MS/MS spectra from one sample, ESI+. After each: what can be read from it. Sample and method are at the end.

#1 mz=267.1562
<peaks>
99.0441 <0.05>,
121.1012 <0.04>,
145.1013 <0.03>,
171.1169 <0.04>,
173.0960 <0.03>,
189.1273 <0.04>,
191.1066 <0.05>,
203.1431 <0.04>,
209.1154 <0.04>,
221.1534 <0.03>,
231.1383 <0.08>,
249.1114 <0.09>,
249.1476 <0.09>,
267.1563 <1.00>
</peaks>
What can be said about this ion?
Best ion formula, uncertain: C13H24NaO4+. A better scan would help confirm this. Elutes at 2.0 min.
Assigned peaks: 267.1563: C13H24NaO4+ (precursor); 249.1476: C13H22NaO3+ (loss of H2O); 209.1154: C10H18NaO3+ (loss of C3H6O); 189.1273: C13H17O+ (loss of H7NaO3); 171.1169: C13H15+ (loss of H9NaO4); 145.1013: C11H13+; 121.1012: C9H13+; 99.0441: C5H7O2+

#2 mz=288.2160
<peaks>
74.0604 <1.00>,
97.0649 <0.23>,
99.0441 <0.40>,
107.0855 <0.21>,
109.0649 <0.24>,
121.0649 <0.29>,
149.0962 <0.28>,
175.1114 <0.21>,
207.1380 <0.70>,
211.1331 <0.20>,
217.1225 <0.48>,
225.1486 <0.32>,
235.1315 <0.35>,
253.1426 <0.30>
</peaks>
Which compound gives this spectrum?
Best ion formula, uncertain: C15H30NO4+. A better scan would help confirm this. Elutes at 2.0 min.
Assigned peaks: 225.1486: C13H21O3+ (loss of C2H9NO); 211.1331: C12H19O3+ (loss of C3H11NO); 207.1380: C13H19O2+ (loss of C2H11NO2); 175.1114: C12H15O+; 149.0962: C10H13O+; 121.0649: C8H9O+; 109.0649: C7H9O+; 107.0855: C8H11+; 99.0441: C5H7O2+; 97.0649: C6H9O+

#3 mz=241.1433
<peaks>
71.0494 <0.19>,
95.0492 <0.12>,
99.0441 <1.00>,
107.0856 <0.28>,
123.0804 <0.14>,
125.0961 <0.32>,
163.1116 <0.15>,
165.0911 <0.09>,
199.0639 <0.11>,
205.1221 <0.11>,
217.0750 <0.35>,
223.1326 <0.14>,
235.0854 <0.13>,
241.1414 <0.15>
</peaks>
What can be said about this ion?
Likely formula C13H20O4 ([M+H]+, ion C13H21O4+). Elutes at 2.1 min.
Assigned peaks: 241.1414: C13H21O4+ (precursor); 223.1326: C13H19O3+ (loss of H2O); 205.1221: C13H17O2+ (loss of 2 H2O); 165.0911: C10H13O2+ (loss of C3H8O2); 163.1116: C11H15O+ (loss of C2H6O3); 125.0961: C8H13O+; 123.0804: C8H11O+; 107.0856: C8H11+; 99.0441: C5H7O2+; 95.0492: C6H7O+; 71.0494: C4H7O+
Ranked candidates for C13H20O4 [M+H]+: 6,6-dimethylundecane-2,5,7,10-tetrone, CC(=O)CCC(=O)C(C)(C)C(=O)CCC(C)=O (in silico) 11%; something else 89%

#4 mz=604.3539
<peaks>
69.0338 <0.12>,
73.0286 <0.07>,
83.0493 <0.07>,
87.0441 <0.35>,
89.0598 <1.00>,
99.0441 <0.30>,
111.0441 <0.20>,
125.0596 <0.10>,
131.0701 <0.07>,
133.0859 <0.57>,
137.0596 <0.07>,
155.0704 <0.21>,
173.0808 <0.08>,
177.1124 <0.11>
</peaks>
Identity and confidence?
Likely formula C26H50O14 ([M+NH4]+, ion C26H54NO14+). Elutes at 2.1 min.
Assigned peaks: 177.1124: C8H17O4+; 173.0808: C8H13O4+; 155.0704: C8H11O3+; 137.0596: C8H9O2+; 133.0859: C6H13O3+; 131.0701: C6H11O3+; 125.0596: C7H9O2+; 111.0441: C6H7O2+; 99.0441: C5H7O2+; 89.0598: C4H9O2+; 87.0441: C4H7O2+; 83.0493: C5H7O+; 73.0286: C3H5O2+; 69.0338: C4H5O+
Ranked candidates for C26H50O14 [M+NH4]+: OCCOCCOCCOCCOCCOC1COC2C(OCCOCCOCCOCCOCCO)COC12 (in silico) 11%; OCCOCCOCCOCCOCCOCCOC1COC2C(OCCOCCOCCOCCO)COC12 (in silico) 4%; something else 85%

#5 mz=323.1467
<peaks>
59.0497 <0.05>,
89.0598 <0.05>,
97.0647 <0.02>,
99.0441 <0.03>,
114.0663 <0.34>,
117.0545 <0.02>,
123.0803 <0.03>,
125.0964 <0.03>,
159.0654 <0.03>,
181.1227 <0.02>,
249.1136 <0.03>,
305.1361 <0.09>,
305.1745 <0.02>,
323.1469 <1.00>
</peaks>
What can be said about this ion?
Ion formula C15H24NaO6+; adduct and structure open. A better scan would help confirm this. Elutes at 2.1 min.

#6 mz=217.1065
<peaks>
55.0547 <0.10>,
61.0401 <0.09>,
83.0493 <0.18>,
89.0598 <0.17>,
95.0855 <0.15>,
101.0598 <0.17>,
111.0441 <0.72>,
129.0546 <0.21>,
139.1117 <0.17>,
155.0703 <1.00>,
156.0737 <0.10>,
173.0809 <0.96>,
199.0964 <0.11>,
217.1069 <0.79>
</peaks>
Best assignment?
Tentatively Lactone G (AA-DEG), O=C1CCCCC(=O)OCCOCCO1 (C10H16O5, [M+H]+). Elutes at 2.1 min.
Assigned peaks: 217.1069: C10H17O5+ (precursor); 199.0964: C10H15O4+ (loss of H2O); 173.0809: C8H13O4+ (loss of C2H4O); 155.0703: C8H11O3+ (loss of C2H6O2); 139.1117: C9H15O+ (loss of CH2O4); 129.0546: C6H9O3+ (loss of C4H8O2); 111.0441: C6H7O2+; 101.0598: C5H9O2+; 95.0855: C7H11+; 89.0598: C4H9O2+; 83.0493: C5H7O+; 55.0547: C4H7+
Ranked candidates for C10H16O5 [M+H]+: Lactone G (AA-DEG), O=C1CCCCC(=O)OCCOCCO1 61%; something else 39%

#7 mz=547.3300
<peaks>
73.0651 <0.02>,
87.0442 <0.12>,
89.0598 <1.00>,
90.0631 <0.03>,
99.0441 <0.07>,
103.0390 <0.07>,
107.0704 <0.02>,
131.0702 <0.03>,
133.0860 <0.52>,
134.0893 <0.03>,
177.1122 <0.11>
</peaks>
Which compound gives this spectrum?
Likely dodecaethylene glycol, OCCOCCOCCOCCOCCOCCOCCOCCOCCOCCOCCOCCO (C24H50O13, [M+H]+). Likely class: Organooxygen compounds. Elutes at 2.1 min.
Assigned peaks: 177.1122: C8H17O4+; 133.0860: C6H13O3+; 103.0390: C4H7O3+; 99.0441: C5H7O2+; 89.0598: C4H9O2+; 87.0442: C4H7O2+
Ranked candidates for C24H50O13 [M+H]+: dodecaethylene glycol, OCCOCCOCCOCCOCCOCCOCCOCCOCCOCCOCCOCCO 83%; something else 17%

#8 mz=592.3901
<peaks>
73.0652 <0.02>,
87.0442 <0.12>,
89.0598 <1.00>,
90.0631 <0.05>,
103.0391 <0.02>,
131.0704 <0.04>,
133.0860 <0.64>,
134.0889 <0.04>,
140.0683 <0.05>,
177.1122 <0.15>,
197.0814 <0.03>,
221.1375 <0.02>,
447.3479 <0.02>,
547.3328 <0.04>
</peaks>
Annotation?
Likely formula C26H54O13 ([M+NH4]+, ion C26H58NO13+). Elutes at 2.1 min.
Assigned peaks: 177.1122: C8H17O4+; 133.0860: C6H13O3+; 89.0598: C4H9O2+; 87.0442: C4H7O2+
Ranked candidates for C26H54O13 [M+NH4]+: CCOCCOCCOCCOCCOCCOCCOCCOCCOCCOCCOCCOCCO 43%; OCCOCCOCCOCCOCCOCCCCOCCOCCOCCOCCOCCOCCO 5%; something else 52%

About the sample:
Source: Homo sapiens
Instrument: Q Exactive
Study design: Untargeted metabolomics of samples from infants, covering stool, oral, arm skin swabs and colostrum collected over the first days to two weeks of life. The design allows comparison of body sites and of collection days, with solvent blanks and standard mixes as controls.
Extract: ethanol-water (9:1)
Time: day 4
Material: feces
Method: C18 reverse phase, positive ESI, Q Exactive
Keywords: SEED, untargeted metabolomics, fecal
